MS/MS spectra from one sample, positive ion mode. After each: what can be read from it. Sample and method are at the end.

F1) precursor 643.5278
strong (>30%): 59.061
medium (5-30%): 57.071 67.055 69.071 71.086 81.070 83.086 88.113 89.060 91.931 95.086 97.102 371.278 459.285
Composition C39H72NaO5+; not identified further. This ion alone may not settle the call. Observed at 14.1 min.

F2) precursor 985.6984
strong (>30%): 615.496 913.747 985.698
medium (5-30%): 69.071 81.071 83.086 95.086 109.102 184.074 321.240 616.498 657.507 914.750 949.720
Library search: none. No formula scored well. By mass alone: 109.102 C8H13+, 95.086 C7H11+, 83.086 C6H11+, 81.071 C6H9+, 69.071 C5H9+. Observed at 14.1 min.

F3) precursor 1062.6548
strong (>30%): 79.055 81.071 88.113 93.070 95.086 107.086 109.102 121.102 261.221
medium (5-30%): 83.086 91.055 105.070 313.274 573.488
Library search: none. No formula scored well. By mass alone: 121.102 C9H13+, 109.102 C8H13+, 107.086 C8H11+, 105.070 C8H9+, 95.086 C7H11+, 93.070 C7H9+, 91.055 C7H7+, 88.113 C5H14N+, 83.086 C6H11+, 81.071 C6H9+, 79.055 C6H7+. Possible markers: 91.055 (benzyl or tropylium). Observed at 14.1 min.

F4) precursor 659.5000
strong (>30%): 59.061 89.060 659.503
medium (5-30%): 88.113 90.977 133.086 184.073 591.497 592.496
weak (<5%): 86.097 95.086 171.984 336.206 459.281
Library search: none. No formula scored well. By mass alone: 95.086 C7H11+, 89.060 C4H9O2+, 88.113 C5H14N+, 86.097 C5H12N+, 59.061 C2H7N2+. Possible markers: 89.060 (polyethylene glycol unit). Observed at 14.0 min.

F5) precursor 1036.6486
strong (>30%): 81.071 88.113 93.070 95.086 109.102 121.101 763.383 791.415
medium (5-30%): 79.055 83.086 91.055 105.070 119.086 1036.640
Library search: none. No formula scored well. By mass alone: 121.101 C9H13+, 119.086 C9H11+, 109.102 C8H13+, 105.070 C8H9+, 95.086 C7H11+, 93.070 C7H9+, 91.055 C7H7+, 88.113 C5H14N+, 83.086 C6H11+, 81.071 C6H9+, 79.055 C6H7+. Possible markers: 91.055 (benzyl or tropylium). Observed at 14.2 min.

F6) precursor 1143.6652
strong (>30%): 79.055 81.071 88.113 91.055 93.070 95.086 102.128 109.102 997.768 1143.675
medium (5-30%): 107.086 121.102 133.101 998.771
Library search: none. No formula scored well. By mass alone: 121.102 C9H13+, 109.102 C8H13+, 107.086 C8H11+, 102.128 C6H16N+, 95.086 C7H11+, 93.070 C7H9+, 91.055 C7H7+, 88.113 C5H14N+, 81.071 C6H9+, 79.055 C6H7+. Possible markers: 91.055 (benzyl or tropylium). Observed at 14.1 min.

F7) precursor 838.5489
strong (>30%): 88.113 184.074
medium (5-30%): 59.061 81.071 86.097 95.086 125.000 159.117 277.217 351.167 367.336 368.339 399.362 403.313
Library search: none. No formula scored well. By mass alone: 95.086 C7H11+, 88.113 C5H14N+, 86.097 C5H12N+, 81.071 C6H9+, 59.061 C2H7N2+. Observed at 14.1 min.

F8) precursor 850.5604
strong (>30%): 184.074
medium (5-30%): 59.061 81.071 [C6H9+] 86.097 [C5H12N+] 88.113 [C5H14N+] 95.086 [C7H11+] 102.128 [C6H16N+] 125.000 159.117 [C12H15+] 236.149 [C10H22NO5+] 367.336 403.314 514.410 792.674
Best ion formula, uncertain: C45H82NNaO10P+. This ion alone may not settle the call. Observed at 14.1 min.

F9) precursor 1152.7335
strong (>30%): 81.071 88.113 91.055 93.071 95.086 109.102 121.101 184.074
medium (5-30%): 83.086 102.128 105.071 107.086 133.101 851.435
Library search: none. No formula scored well. By mass alone: 109.102 C8H13+, 107.086 C8H11+, 105.071 C8H9+, 102.128 C6H16N+, 95.086 C7H11+, 93.071 C7H9+, 91.055 C7H7+, 88.113 C5H14N+, 83.086 C6H11+, 81.071 C6H9+. Possible markers: 91.055 (benzyl or tropylium). Observed at 14.1 min.

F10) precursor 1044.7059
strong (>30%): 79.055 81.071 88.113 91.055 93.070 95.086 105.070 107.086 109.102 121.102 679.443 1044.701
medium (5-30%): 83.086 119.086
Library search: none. No formula scored well. By mass alone: 121.102 C9H13+, 109.102 C8H13+, 107.086 C8H11+, 105.070 C8H9+, 95.086 C7H11+, 93.070 C7H9+, 91.055 C7H7+, 88.113 C5H14N+, 83.086 C6H11+, 81.071 C6H9+, 79.055 C6H7+. Possible markers: 91.055 (benzyl or tropylium). Observed at 14.1 min.

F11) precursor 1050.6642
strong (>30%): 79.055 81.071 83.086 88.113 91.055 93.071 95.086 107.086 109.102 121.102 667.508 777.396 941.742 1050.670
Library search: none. No formula scored well. By mass alone: 121.102 C9H13+, 109.102 C8H13+, 107.086 C8H11+, 95.086 C7H11+, 93.071 C7H9+, 91.055 C7H7+, 88.113 C5H14N+, 83.086 C6H11+, 81.071 C6H9+, 79.055 C6H7+. Possible markers: 91.055 (benzyl or tropylium). Observed at 14.2 min.

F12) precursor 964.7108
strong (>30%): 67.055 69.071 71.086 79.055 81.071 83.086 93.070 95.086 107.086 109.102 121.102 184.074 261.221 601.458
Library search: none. No formula scored well. By mass alone: 121.102 C9H13+, 109.102 C8H13+, 107.086 C8H11+, 95.086 C7H11+, 93.070 C7H9+, 83.086 C6H11+, 81.071 C6H9+, 79.055 C6H7+, 71.086 C5H11+, 69.071 C5H9+, 67.055 C5H7+. Observed at 14.0 min.

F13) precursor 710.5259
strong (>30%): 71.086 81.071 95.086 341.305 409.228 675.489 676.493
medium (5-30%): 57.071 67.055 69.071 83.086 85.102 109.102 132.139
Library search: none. No formula scored well. Neutral losses: H2O + NH3 to 675.489. By mass alone: 132.139 C7H18NO+, 109.102 C8H13+, 95.086 C7H11+, 85.102 C6H13+, 83.086 C6H11+, 81.071 C6H9+, 71.086 C5H11+, 69.071 C5H9+, 67.055 C5H7+, 57.071 C4H9+. Observed at 14.1 min.

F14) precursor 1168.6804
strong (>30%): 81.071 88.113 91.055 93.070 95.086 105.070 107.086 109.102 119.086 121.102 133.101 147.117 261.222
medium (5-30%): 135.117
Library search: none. No formula scored well. By mass alone: 121.102 C9H13+, 119.086 C9H11+, 109.102 C8H13+, 107.086 C8H11+, 105.070 C8H9+, 95.086 C7H11+, 93.070 C7H9+, 91.055 C7H7+, 88.113 C5H14N+, 81.071 C6H9+. Possible markers: 91.055 (benzyl or tropylium). Observed at 14.1 min.

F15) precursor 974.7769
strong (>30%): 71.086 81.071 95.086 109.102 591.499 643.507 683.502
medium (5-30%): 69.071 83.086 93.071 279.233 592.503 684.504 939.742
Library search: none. No formula scored well. Neutral losses: H2O + NH3 to 939.742. By mass alone: 109.102 C8H13+, 95.086 C7H11+, 93.071 C7H9+, 83.086 C6H11+, 81.071 C6H9+, 71.086 C5H11+, 69.071 C5H9+. Observed at 14.1 min.

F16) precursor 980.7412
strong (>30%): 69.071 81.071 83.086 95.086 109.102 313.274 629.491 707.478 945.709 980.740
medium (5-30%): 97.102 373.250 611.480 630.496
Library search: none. No formula scored well. Neutral losses: H2O + NH3 to 945.709. By mass alone: 109.102 C8H13+, 97.102 C7H13+, 95.086 C7H11+, 83.086 C6H11+, 81.071 C6H9+, 69.071 C5H9+. Observed at 14.1 min.

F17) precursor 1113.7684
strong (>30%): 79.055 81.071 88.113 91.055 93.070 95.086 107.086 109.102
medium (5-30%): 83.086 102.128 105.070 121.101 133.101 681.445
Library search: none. No formula scored well. By mass alone: 109.102 C8H13+, 107.086 C8H11+, 105.070 C8H9+, 102.128 C6H16N+, 95.086 C7H11+, 93.070 C7H9+, 91.055 C7H7+, 88.113 C5H14N+, 83.086 C6H11+, 81.071 C6H9+, 79.055 C6H7+. Possible markers: 91.055 (benzyl or tropylium). Observed at 14.1 min.

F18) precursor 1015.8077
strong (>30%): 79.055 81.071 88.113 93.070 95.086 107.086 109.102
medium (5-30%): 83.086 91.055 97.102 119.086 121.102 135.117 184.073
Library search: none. No formula scored well. By mass alone: 121.102 C9H13+, 119.086 C9H11+, 109.102 C8H13+, 107.086 C8H11+, 97.102 C7H13+, 95.086 C7H11+, 93.070 C7H9+, 91.055 C7H7+, 88.113 C5H14N+, 83.086 C6H11+, 81.071 C6H9+, 79.055 C6H7+. Possible markers: 91.055 (benzyl or tropylium). Observed at 14.1 min.

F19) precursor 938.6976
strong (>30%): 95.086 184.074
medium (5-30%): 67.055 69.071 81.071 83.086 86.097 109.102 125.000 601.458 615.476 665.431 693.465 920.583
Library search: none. No formula scored well. By mass alone: 109.102 C8H13+, 95.086 C7H11+, 86.097 C5H12N+, 83.086 C6H11+, 81.071 C6H9+, 69.071 C5H9+, 67.055 C5H7+. Observed at 14.1 min.

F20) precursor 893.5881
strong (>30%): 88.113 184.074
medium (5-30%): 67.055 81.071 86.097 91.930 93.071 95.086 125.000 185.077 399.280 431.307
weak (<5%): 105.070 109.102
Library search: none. No formula scored well. By mass alone: 95.086 C7H11+, 93.071 C7H9+, 88.113 C5H14N+, 86.097 C5H12N+, 81.071 C6H9+, 67.055 C5H7+. Observed at 14.2 min.

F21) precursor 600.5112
strong (>30%): 334.251 [C19H37KNO+] 600.513 [precursor]
medium (5-30%): 57.071 [C4H9+] 59.061 60.045 [C2H6NO+] 67.055 [C5H7+] 71.086 [C5H11+] 81.070 [C6H9+] 88.113 [C5H14N+] 89.060 91.930 95.086 [C7H11+] 306.220 335.255
Best ion formula, uncertain: C37H71KNO2+. This ion alone may not settle the call. Observed at 14.0 min.

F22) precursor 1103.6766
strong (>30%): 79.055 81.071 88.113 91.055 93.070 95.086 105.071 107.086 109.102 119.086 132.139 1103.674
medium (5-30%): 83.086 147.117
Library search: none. No formula scored well. By mass alone: 132.139 C7H18NO+, 119.086 C9H11+, 109.102 C8H13+, 107.086 C8H11+, 105.071 C8H9+, 95.086 C7H11+, 93.070 C7H9+, 91.055 C7H7+, 88.113 C5H14N+, 83.086 C6H11+, 81.071 C6H9+, 79.055 C6H7+. Possible markers: 91.055 (benzyl or tropylium). Observed at 14.1 min.

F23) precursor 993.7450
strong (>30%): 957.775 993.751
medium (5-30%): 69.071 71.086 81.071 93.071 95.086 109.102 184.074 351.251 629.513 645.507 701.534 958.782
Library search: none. No formula scored well. Neutral losses: HCl to 957.775. By mass alone: 109.102 C8H13+, 95.086 C7H11+, 93.071 C7H9+, 81.071 C6H9+, 71.086 C5H11+, 69.071 C5H9+. Observed at 14.0 min.

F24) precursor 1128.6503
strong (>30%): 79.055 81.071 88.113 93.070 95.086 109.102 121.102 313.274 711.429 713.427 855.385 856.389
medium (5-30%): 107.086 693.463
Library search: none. No formula scored well. By mass alone: 121.102 C9H13+, 109.102 C8H13+, 107.086 C8H11+, 95.086 C7H11+, 93.070 C7H9+, 88.113 C5H14N+, 81.071 C6H9+, 79.055 C6H7+. Observed at 14.0 min.

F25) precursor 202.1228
strong (>30%): 174.091 [C11H12NO+ loss of C2H4] 202.123 [precursor]
weak (<5%): 102.092 173.084 175.095
[M+H]+ of C13H15NO; best candidate, uncertain: 6-ethoxy-2,4-dimethylquinoline, CCOc1ccc2nc(C)cc(C)c2c1. Observed at 14.1 min.
Structure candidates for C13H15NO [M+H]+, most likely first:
- 6-ethoxy-2,4-dimethylquinoline, CCOc1ccc2nc(C)cc(C)c2c1 (0.66)
- not listed (0.34)

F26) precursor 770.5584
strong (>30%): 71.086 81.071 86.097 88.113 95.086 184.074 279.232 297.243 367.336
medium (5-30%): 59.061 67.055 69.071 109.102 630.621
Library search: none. No formula scored well. By mass alone: 109.102 C8H13+, 95.086 C7H11+, 88.113 C5H14N+, 86.097 C5H12N+, 81.071 C6H9+, 71.086 C5H11+, 69.071 C5H9+, 67.055 C5H7+, 59.061 C2H7N2+. Observed at 14.1 min.

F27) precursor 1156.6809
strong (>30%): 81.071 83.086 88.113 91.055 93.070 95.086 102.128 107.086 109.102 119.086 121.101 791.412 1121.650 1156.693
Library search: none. No formula scored well. Neutral losses: H2O + NH3 to 1121.650. By mass alone: 119.086 C9H11+, 109.102 C8H13+, 107.086 C8H11+, 102.128 C6H16N+, 95.086 C7H11+, 93.070 C7H9+, 91.055 C7H7+, 88.113 C5H14N+, 83.086 C6H11+, 81.071 C6H9+. Possible markers: 91.055 (benzyl or tropylium). Observed at 14.2 min.

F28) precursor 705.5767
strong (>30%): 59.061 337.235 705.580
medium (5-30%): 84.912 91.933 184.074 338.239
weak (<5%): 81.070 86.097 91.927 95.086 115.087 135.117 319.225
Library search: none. No formula scored well. By mass alone: 95.086 C7H11+, 86.097 C5H12N+, 81.070 C6H9+, 59.061 C2H7N2+. Observed at 14.1 min.

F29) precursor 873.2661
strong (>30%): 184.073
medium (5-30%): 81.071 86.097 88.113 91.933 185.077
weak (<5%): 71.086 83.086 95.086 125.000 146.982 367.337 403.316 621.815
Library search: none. No formula scored well. By mass alone: 88.113 C5H14N+, 86.097 C5H12N+, 81.071 C6H9+. Observed at 14.2 min.

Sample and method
Source: Homo sapiens
Instrument: Q-Exactive
Preparation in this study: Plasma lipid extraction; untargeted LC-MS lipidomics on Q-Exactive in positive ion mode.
Material: plasma
Method: positive mode LC-MS, Q-Exactive
Clinical group: normal control
Data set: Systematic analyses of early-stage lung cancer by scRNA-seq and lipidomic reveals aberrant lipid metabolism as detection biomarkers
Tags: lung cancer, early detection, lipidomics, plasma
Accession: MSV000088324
